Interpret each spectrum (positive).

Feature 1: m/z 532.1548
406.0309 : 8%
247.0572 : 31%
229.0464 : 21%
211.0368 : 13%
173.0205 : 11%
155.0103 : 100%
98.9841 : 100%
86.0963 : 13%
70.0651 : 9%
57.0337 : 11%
Candidate ion formulas, none certain: C15H36NO15P2+, score 0.33. By mass alone: 86.0963 C5H12N+, 70.0651 C4H8N+, 57.0337 C3H5O+. RT = 1.1 min

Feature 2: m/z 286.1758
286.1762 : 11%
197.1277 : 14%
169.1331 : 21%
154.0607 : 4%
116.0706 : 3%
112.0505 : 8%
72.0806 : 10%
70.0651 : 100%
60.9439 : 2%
Tentatively Pro-Val-Ala, CC(NC(=O)C(NC(=O)C1CCCN1)C(C)C)C(=O)O or a related isomer (C13H23N3O4, [M+H]+). Confidence 0.68. RT = 1.2 min.
Ranked candidates for C13H23N3O4 [M+H]+: Pro-Val-Ala, CC(NC(=O)C(NC(=O)C1CCCN1)C(C)C)C(=O)O, p=0.68; something else, p=0.32

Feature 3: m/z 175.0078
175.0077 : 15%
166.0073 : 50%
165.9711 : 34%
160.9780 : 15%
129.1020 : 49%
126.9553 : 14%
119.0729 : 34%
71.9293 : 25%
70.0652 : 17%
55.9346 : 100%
Probably not a sample metabolite as such: iron adduct ion, FeC8H9N+. Confidence 0.96. RT = 1.6 min

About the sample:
Organism or sample type: Mus musculus
Mass spectrometer: Q Exactive
Material: ileum
Extract: 70% methanol
Title: BAAT knockout mouse metabolome
Accession: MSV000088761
